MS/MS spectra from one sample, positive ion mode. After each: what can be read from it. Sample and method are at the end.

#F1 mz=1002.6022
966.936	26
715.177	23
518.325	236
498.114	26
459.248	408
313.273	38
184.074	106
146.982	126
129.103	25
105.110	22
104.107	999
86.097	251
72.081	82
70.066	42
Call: Ion formula probably C48H94NO16P2+. This ion alone may not settle the call. Estimated probability 0.62. tR 396 s.

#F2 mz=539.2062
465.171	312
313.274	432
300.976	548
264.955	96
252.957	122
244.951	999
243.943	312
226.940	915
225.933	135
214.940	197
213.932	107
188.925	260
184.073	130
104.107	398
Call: By mass alone: 104.107 C5H14NO+. Possible markers: 104.107 (choline). tR 397 s.

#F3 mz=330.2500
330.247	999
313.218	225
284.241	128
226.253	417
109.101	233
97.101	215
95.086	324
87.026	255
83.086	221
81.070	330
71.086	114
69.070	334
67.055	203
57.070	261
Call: By mass alone: 109.101 C8H13+, 97.101 C7H13+, 95.086 C7H11+, 83.086 C6H11+, 81.070 C6H9+, 69.070 C5H9+, 67.055 C5H7+, 57.070 C4H9+. tR 397 s.

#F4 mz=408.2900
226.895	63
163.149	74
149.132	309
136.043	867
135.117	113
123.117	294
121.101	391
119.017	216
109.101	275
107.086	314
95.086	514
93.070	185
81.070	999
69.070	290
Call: By mass alone: 149.132 C11H17+, 123.117 C9H15+, 121.101 C9H13+, 109.101 C8H13+, 107.086 C8H11+, 95.086 C7H11+, 81.070 C6H9+, 69.070 C5H9+. tR 397 s.

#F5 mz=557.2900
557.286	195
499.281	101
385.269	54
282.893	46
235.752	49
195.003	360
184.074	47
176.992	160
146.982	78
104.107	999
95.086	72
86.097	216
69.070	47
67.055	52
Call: By mass alone: 104.107 C5H14NO+, 95.086 C7H11+, 86.097 C5H12N+, 67.055 C5H7+. Possible markers: 104.107 (choline). tR 398 s.

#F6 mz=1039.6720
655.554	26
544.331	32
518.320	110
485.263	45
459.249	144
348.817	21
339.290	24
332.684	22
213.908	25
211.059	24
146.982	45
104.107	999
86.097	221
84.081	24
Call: Probably LPC 18:2, C26H50NO7P, as [2M+H]+. This ion alone may not settle the call. Estimated probability 0.86. tR 398 s.

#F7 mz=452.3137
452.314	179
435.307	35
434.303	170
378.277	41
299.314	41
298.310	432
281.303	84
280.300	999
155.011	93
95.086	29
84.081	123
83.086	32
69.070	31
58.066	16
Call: Tentatively the lipid LPE O-17:1 (C22H46NO6P, [M+H]+). Estimated probability 0.64. tR 399 s.

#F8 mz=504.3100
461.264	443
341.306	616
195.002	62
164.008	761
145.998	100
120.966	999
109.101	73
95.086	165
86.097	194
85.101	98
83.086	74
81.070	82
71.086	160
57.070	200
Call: By mass alone: 109.101 C8H13+, 95.086 C7H11+, 86.097 C5H12N+, 85.101 C6H13+, 83.086 C6H11+, 81.070 C6H9+, 71.086 C5H11+, 57.070 C4H9+. tR 399 s.

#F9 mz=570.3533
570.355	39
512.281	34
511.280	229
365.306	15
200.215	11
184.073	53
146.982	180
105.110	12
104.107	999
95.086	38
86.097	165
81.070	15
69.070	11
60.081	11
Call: Tentatively the lipid LPC 20:2 (C28H54NO7P, [M+Na]+). Estimated probability 0.54. tR 399 s.

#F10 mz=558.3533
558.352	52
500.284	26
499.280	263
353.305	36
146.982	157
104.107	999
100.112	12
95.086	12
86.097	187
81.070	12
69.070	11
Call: Tentatively the lipid LPC 19:1 (C27H54NO7P, [M+Na]+). Estimated probability 0.51. tR 400 s.

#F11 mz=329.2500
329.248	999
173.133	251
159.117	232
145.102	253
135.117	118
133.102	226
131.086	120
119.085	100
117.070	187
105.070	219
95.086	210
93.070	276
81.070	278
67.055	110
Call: Tentative formulas, best first: C19H37O2S+ 0.16. By mass alone: 173.133 C13H17+, 119.085 C9H11+, 117.070 C9H9+, 105.070 C8H9+, 95.086 C7H11+, 93.070 C7H9+, 81.070 C6H9+, 67.055 C5H7+. tR 400 s.

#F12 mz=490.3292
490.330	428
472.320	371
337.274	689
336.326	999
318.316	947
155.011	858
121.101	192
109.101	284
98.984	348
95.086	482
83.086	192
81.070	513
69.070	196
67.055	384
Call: Probably LPE O-20:3, C25H48NO6P, as [M+H]+. Estimated probability 0.89. tR 402 s.

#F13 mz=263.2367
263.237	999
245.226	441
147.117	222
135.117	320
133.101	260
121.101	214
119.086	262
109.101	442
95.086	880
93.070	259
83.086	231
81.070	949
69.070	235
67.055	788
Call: Ion formula C18H31O+; adduct and structure open. Likely class: Fatty Acyls. Estimated probability 1.00. tR 404 s.

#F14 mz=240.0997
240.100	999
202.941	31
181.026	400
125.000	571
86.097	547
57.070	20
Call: Peaks explained: 181.026 C5H10O5P+, 125.000 C2H6O4P+, 86.097 C5H12N+. [M]+ of C8H19NO5P; a weak lead is C[N+](C)(C)CCOP(=O)(O)OCCC=O or something close to it. Estimated probability 0.50. tR 404 s.
Structure candidates, most likely first: Glycero-3-phosphocholine, C[N+](C)(C)CCOP(=O)([O-])OCC(O)CO as [M+H-H2O]+: 30% | C[N+](C)(C)CCOP(=O)(O)OCCC=O as [M]+: 21% | C[N+](C)(C)CCOP(=O)([O-])OCC1CO1 as [M+H]+: 6% | 2-oxopropyl 2-(trimethylazaniumyl)ethyl phosphate, CC(=O)COP(=O)([O-])OCC[N+](C)(C)C as [M]+: 6% | something else: 37%

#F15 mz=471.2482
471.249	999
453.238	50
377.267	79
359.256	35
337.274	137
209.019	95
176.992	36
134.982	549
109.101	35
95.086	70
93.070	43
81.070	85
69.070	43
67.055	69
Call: Assigned ions: 337.274 C21H37O3+, 209.019 C4H11NaO6P+, 134.982 CH5NaO4P+, 81.070 C6H9+. [M+Na]+ of C22H41O7P; a weak lead is CCCCCC=CCC=CCCCCCCCC(=O)OCC(O)COP(=O)(O)OC or something close to it. Likely class: Glycerophospholipids. Estimated probability 0.56. tR 405 s.
Structure candidates for C22H41O7P [M+Na]+, most likely first: CCCCCC=CCC=CCCCCCCCC(=O)OCC(O)COP(=O)(O)OC: 56% | CCCCCC=CCC=CCCCCCCCC(=O)OC(CO)COP(=O)(O)OC (in silico): 4% | something else: 40%

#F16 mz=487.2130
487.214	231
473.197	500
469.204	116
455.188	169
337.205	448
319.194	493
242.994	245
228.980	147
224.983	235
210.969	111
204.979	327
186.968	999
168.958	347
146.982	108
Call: Precursor loses H2O to 469.204, CH4O to 455.188. tR 405 s.

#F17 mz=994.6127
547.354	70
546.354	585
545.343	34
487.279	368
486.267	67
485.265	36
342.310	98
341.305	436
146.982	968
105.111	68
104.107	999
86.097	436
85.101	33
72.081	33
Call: By mass alone: 104.107 C5H14NO+, 86.097 C5H12N+. Possible markers: 104.107 (choline), 86.097 (leucine or isoleucine immonium). tR 406 s.

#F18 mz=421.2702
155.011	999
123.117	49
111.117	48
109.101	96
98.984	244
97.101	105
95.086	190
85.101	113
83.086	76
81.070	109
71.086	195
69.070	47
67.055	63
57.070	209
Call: Ion formula probably C21H42O6P+. Estimated probability 0.74. tR 407 s.
Structure candidates for C21H41O6P [M+H]+, most likely first: CPA(18:0/0:0), CCCCCCCCCCCCCCCCCC(=O)OCC1COP(=O)(O)O1: 41% | something else: 59%

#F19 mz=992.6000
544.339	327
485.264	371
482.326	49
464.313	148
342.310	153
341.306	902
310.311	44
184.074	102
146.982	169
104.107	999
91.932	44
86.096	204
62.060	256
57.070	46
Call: By mass alone: 104.107 C5H14NO+, 86.096 C5H12N+, 62.060 C2H8NO+. Possible markers: 104.107 (choline). tR 408 s.

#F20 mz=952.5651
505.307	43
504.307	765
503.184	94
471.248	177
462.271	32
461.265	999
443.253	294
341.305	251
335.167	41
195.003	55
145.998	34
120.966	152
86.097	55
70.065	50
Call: By mass alone: 86.097 C5H12N+, 70.065 C4H8N+. tR 408 s.

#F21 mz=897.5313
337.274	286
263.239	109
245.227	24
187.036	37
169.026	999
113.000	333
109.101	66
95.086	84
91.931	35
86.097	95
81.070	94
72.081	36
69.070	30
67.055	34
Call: By mass alone: 109.101 C8H13+, 95.086 C7H11+, 86.097 C5H12N+, 81.070 C6H9+. tR 409 s.

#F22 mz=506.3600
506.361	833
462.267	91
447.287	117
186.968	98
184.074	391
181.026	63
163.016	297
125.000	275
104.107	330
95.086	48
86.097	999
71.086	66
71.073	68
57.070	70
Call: Fragments: 184.074 C5H15NO4P+, 104.107 C5H14NO+, 86.097 C5H12N+. Probably LPC 18:0, C26H54NO7P, as [M+H-H2O]+. Estimated probability 0.86. tR 409 s.

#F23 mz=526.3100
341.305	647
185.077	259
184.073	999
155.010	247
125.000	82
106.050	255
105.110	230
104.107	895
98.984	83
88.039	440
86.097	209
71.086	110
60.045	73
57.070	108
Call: By mass alone: 106.050 C3H8NO3+, 104.107 C5H14NO+, 88.039 C3H6NO2+, 86.097 C5H12N+, 71.086 C5H11+, 60.045 C2H6NO+, 57.070 C4H9+. Possible markers: 104.107 (choline). tR 412 s.

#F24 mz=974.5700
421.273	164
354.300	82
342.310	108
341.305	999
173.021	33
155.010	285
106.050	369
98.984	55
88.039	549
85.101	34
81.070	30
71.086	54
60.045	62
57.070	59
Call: By mass alone: 106.050 C3H8NO3+, 88.039 C3H6NO2+, 71.086 C5H11+, 60.045 C2H6NO+, 57.070 C4H9+. tR 412 s.

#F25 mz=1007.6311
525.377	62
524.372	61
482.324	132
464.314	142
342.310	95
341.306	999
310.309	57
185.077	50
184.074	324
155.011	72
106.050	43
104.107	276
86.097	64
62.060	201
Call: By mass alone: 104.107 C5H14NO+, 86.097 C5H12N+, 62.060 C2H8NO+. Possible markers: 104.107 (choline). tR 412 s.

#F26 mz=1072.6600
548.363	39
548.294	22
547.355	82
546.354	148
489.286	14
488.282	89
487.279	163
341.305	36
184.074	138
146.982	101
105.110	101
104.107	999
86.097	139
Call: By mass alone: 104.107 C5H14NO+, 86.097 C5H12N+. Possible markers: 104.107 (choline). tR 414 s.

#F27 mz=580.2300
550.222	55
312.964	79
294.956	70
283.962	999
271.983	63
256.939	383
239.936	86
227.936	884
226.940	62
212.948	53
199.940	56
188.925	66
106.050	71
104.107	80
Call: By mass alone: 106.050 C3H8NO3+, 104.107 C5H14NO+. tR 414 s.

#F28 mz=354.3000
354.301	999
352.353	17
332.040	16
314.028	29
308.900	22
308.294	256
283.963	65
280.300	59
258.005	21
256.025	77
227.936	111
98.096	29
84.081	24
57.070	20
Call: Ion formula C21H40NO3+; adduct and structure open. A better scan would help confirm this. Estimated probability 0.97. tR 414 s.

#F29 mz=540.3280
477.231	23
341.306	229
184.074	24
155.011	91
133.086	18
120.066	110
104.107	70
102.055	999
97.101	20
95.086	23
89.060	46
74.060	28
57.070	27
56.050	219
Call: Fragment formulas: 341.306 C21H41O3+, 120.066 C4H10NO3+, 102.055 C4H8NO2+, 56.050 C3H6N+. Ion C25H51NO9P+, likely [M+H]+ of C25H50NO9P; structure open. Estimated probability 0.98. tR 415 s.
Structure candidates for C25H50NO9P [M+H]+, most likely first: CCCCCCCCCCCCCCCCCC(=O)OCC(O)COP(=O)(O)OC(C)C(N)C(=O)O: 28% | CCCCCCCCCCCCCCCCCC(=O)OCC(O)COP(=O)(O)OCC(NC)C(=O)O: 9% | CCCCCCCCCCCCCCCCCC(=O)OCC(O)COP(=O)(O)OCC(N)C(=O)OC: 3% | something else: 60%

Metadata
Organism or sample type: Mus musculus
Acquired on: Q Exactive
Material: duodenum
Method: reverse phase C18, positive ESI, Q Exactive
Extract: methanol-water (1:1)
Dataset: ABX 3D Mouse Plates 1-16
